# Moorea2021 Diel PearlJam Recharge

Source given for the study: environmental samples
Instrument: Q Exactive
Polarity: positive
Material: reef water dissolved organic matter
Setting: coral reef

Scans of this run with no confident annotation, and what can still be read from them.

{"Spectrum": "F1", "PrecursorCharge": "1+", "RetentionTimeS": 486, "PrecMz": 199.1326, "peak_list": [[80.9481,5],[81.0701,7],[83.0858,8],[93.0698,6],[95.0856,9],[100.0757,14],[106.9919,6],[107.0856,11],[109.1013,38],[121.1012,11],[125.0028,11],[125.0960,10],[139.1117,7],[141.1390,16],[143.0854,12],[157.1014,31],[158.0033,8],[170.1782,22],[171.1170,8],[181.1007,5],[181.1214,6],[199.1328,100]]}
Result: Ion formula C11H19O3+; adduct and structure open.

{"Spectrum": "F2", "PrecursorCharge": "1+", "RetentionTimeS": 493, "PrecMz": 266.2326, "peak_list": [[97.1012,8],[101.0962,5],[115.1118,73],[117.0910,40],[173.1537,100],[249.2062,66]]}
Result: Likely Tri(propylene glycol) butyl ether, CCCCOCC(C)OCC(C)OCC(C)O (C13H28O4, [M+NH4]+).
Candidates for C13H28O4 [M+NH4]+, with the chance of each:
Tri(propylene glycol) butyl ether, CCCCOCC(C)OCC(C)OCC(C)O 71%
3-[3-(3-butoxypropoxy)propoxy]propan-1-ol, CCCCOCCCOCCCOCCCO 8%
other 21%
Peaks:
249.2062 = C13H29O4+ (loss of NH3)
173.1537 = C10H21O2+ (*C(C)COC(C)COCCCC)
117.0910 = C6H13O2+ (*CC(C)OCC(C)O)
115.1118 = C7H15O+ (*C(C)COCCCC)
101.0962 = C6H13O+
97.1012 = C7H13+

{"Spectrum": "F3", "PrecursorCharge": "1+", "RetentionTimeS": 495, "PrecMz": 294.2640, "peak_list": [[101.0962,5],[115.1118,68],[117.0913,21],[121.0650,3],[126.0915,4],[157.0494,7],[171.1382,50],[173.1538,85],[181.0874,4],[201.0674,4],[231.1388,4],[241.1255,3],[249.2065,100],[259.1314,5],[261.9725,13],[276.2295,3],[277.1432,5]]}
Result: Likely formula C15H32O4 ([M+NH4]+, ion C15H36NO4+).
Candidates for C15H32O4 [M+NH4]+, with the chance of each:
1-[2-[2-(2-ethoxypropoxy)propoxy]propoxy]butane, CCCCOCC(C)OCC(C)OCC(C)OCC 11%
other 89%
Peaks:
249.2065 = C13H29O4+ (loss of C2H7N)
117.0913 = C6H13O2+
115.1118 = C7H15O+
101.0962 = C6H13O+

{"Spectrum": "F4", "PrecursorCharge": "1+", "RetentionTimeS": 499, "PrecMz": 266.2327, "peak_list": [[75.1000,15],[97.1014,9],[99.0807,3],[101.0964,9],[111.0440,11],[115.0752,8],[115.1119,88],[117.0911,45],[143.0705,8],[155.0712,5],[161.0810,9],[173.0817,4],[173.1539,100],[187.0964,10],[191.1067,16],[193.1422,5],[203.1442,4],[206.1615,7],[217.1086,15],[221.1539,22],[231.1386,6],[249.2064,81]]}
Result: Tentatively Tri(propylene glycol) butyl ether, CCCCOCC(C)OCC(C)OCC(C)O (C13H28O4, [M+NH4]+). Class: Organooxygen compounds.
Candidates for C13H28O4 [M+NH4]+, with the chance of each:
Tri(propylene glycol) butyl ether, CCCCOCC(C)OCC(C)OCC(C)O 67%
3-[3-(3-butoxypropoxy)propoxy]propan-1-ol, CCCCOCCCOCCCOCCCO 8%
other 25%
Peaks:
249.2064 = C13H29O4+ (loss of NH3)
173.1539 = C10H21O2+ (loss of C3H11NO2)
117.0911 = C6H13O2+
115.1119 = C7H15O+
115.0752 = C6H11O2+
101.0964 = C6H13O+
97.1014 = C7H13+

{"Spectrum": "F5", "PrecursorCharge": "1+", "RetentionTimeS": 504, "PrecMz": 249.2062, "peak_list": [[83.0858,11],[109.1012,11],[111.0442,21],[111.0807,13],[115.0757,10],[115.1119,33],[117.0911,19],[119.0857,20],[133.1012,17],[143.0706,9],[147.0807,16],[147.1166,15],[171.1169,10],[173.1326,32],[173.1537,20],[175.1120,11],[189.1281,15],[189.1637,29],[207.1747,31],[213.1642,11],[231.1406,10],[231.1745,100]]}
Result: Tentative composition C13H29O4+. This scan alone may not settle the call.

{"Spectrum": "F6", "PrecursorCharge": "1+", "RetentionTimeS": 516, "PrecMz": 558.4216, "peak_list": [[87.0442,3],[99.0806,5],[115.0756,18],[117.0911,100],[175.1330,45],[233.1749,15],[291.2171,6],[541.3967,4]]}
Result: Tentatively PPG (9), CC(O)COC(C)COC(C)COC(C)COC(C)COC(C)COC(C)COC(C)COC(C)CO (C27H56O10, [M+NH4]+). Class: Organooxygen compounds.
Candidates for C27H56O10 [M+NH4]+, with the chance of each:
PPG (9), CC(O)COC(C)COC(C)COC(C)COC(C)COC(C)COC(C)COC(C)COC(C)CO 67%
other 33%
Peaks:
291.2171 = C15H31O5+
233.1749 = C12H25O4+
175.1330 = C9H19O3+
117.0911 = C6H13O2+
115.0756 = C6H11O2+
99.0806 = C6H11O+

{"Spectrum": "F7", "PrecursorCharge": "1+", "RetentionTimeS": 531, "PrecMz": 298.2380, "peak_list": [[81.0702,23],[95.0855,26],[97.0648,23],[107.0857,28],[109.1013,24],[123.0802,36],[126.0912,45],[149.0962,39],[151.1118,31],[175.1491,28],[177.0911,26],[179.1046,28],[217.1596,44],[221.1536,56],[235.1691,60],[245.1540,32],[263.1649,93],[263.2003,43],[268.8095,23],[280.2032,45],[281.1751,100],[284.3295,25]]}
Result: Tentative composition C17H32NO3+. This scan alone may not settle the call.
Peaks:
280.2032 = C17H28O3+•
263.2003 = C17H27O2+ (loss of H2O + NH3)
235.1691 = C15H23O2+ (loss of C2H9NO)
221.1536 = C14H21O2+ (loss of C3H11NO)
217.1596 = C15H21O+ (loss of C2H11NO2)
151.1118 = C10H15O+
149.0962 = C10H13O+
126.0912 = C7H12NO+
123.0802 = C8H11O+
109.1013 = C8H13+
107.0857 = C8H11+
97.0648 = C6H9O+
95.0855 = C7H11+
81.0702 = C6H9+

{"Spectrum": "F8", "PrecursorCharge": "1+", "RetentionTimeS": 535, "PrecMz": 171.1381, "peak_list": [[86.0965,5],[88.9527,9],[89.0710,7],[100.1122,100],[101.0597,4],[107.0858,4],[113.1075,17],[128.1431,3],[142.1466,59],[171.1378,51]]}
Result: Likely formula C10H18O2 ([M+H]+, ion C10H19O2+). Some main peaks are unassigned, so the spectrum may be mixed.

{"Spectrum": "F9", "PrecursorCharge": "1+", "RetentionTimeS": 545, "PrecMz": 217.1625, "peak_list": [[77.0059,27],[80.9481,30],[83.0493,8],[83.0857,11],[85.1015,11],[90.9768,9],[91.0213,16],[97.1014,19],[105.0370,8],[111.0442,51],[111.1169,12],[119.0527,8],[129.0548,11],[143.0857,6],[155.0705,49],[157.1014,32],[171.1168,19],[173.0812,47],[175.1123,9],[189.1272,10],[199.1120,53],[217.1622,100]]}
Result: Tentative composition C12H25OS+. The call may need more than this one scan.

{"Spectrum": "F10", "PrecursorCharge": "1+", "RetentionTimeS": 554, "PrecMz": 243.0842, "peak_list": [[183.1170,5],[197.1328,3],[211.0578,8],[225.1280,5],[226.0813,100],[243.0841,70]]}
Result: Likely formula C15H14OS ([M+H]+, ion C15H15OS+).
Candidates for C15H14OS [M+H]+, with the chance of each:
9,9-dimethylthioxanthene 10-oxide, CC1(C)c2ccccc2S(=O)c2ccccc21 10%
2,7-dimethyl-9H-thioxanthene 10-oxide, Cc1ccc2c(c1)Cc1cc(C)ccc1S2=O 7%
2-ethyl-8-methyldibenzothiophene 5-oxide, CCc1ccc2c(c1)-c1cc(C)ccc1S2=O 4%
1,2-dimethyl-9H-thioxanthene 10-oxide, Cc1ccc2c(c1C)Cc1ccccc1S2=O 4%
other 75%
Peaks:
243.0841 = precursor
226.0813 = C15H14S+•
211.0578 = C14H11S+ (loss of CH4O)
183.1170 = C14H15+ (loss of COS)

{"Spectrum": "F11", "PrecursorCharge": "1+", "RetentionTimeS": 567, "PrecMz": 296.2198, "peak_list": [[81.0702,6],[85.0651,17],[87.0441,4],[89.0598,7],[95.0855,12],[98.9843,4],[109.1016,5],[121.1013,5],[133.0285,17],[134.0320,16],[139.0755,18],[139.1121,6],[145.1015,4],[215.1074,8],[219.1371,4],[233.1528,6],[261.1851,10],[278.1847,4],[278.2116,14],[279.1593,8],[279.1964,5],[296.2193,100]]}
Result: Low-mass fragments fit 95.0855 C7H11+, 89.0598 C4H9O2+, 87.0441 C4H7O2+, 85.0651 C5H9O+, 81.0702 C6H9+. Possible markers: 89.0598 (polyethylene glycol unit).

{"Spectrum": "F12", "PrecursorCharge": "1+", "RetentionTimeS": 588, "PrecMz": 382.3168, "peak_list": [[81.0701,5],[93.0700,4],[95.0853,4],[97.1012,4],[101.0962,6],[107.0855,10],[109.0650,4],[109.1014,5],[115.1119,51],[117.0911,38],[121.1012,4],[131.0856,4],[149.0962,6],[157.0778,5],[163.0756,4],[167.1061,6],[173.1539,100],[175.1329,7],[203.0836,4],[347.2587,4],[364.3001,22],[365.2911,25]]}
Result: Mass differences fit NH3 to 365.2911. Low-mass fragments fit 173.1539 C10H21O2+, 149.0962 C10H13O+, 117.0911 C6H13O2+, 115.1119 C7H15O+, 109.1014 C8H13+, 107.0855 C8H11+, 101.0962 C6H13O+.

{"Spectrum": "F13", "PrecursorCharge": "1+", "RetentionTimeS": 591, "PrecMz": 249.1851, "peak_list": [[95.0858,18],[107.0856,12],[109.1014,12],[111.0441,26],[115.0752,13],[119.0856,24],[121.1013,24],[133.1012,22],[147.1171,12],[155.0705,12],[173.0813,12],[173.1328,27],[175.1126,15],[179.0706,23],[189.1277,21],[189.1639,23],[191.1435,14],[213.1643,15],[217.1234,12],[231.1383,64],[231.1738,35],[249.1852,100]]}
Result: Ion formula C16H25O2+; adduct and structure open.
Peaks:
249.1852 = precursor
231.1738 = C16H23O+ (loss of H2O)
213.1643 = C16H21+ (loss of 2 H2O)
191.1435 = C13H19O+ (loss of C3H6O)
189.1639 = C14H21+ (loss of C2H4O2)
189.1277 = C13H17O+ (loss of C3H8O)
175.1126 = C12H15O+ (loss of C4H10O)
173.1328 = C13H17+ (loss of C3H8O2)
147.1171 = C11H15+
133.1012 = C10H13+
121.1013 = C9H13+
119.0856 = C9H11+
115.0752 = C6H11O2+
111.0441 = C6H7O2+
109.1014 = C8H13+
107.0856 = C8H11+
95.0858 = C7H11+

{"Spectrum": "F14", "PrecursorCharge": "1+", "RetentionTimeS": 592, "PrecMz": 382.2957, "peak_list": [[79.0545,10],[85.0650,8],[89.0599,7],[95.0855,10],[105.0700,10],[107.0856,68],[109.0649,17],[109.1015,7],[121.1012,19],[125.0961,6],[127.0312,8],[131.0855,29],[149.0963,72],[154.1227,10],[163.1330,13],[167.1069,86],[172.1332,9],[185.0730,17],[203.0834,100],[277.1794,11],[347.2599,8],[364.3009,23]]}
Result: Ion formula C22H40NO4+; adduct and structure open. This scan alone may not settle the call.
Peaks:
172.1332 = C9H18NO2+
167.1069 = C10H15O2+
163.1330 = C8H19O3+
154.1227 = C9H16NO+
149.0963 = C10H13O+
131.0855 = C10H11+
125.0961 = C8H13O+
121.1012 = C9H13+
109.1015 = C8H13+
109.0649 = C7H9O+
107.0856 = C8H11+
105.0700 = C8H9+
95.0855 = C7H11+
85.0650 = C5H9O+
79.0545 = C6H7+

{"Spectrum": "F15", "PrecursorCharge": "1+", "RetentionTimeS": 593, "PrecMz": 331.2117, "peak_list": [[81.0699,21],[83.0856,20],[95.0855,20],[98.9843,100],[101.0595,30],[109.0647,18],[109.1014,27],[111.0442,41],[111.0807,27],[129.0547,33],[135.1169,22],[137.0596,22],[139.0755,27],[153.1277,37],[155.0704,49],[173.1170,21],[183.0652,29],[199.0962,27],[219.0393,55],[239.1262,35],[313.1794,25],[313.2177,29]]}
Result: Likely formula C17H30O6 ([M+H]+, ion C17H31O6+). This scan alone may not settle the call.
Peaks:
199.0962 = C10H15O4+
173.1170 = C9H17O3+
155.0704 = C8H11O3+
153.1277 = C10H17O+
139.0755 = C8H11O2+
137.0596 = C8H9O2+
135.1169 = C10H15+
129.0547 = C6H9O3+
111.0807 = C7H11O+
111.0442 = C6H7O2+
109.1014 = C8H13+
109.0647 = C7H9O+
101.0595 = C5H9O2+
95.0855 = C7H11+
83.0856 = C6H11+
81.0699 = C6H9+
